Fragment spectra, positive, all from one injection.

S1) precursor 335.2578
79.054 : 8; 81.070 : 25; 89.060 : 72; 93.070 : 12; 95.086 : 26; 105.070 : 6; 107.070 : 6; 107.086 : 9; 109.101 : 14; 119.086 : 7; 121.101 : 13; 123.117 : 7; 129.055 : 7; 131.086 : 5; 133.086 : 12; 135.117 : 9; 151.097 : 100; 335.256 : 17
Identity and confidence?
Ion formula C21H35O3+; adduct and structure open. RT = 394 s

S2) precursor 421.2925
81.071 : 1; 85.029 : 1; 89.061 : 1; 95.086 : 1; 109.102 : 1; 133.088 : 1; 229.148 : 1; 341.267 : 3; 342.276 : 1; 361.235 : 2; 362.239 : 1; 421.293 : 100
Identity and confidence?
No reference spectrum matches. Formula candidates: C25H41O5+ (62% of fragment height). Low-mass fragments fit 95.086 C7H11+, 89.061 C4H9O2+, 81.071 C6H9+. Commonly read as 89.061 (polyethylene glycol unit), though other structures fit. RT = 399 s

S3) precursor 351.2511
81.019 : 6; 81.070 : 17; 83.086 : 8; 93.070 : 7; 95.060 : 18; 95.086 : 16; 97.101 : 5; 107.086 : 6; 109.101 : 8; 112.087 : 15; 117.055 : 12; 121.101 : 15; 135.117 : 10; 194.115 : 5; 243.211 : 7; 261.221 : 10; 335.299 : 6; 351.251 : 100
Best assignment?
Ion formula C19H36NaO4+; adduct and structure open. Another ion of the same compound would help confirm this. RT = 402 s

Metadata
Organisms in the study include: Homo sapiens, Propionibacterium acnes
Instrument: Q Exactive
Preparation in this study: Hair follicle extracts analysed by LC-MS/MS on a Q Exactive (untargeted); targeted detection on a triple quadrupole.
This injection: material: hair follicle extract
Study: hair follicles propimycin detection
MassIVE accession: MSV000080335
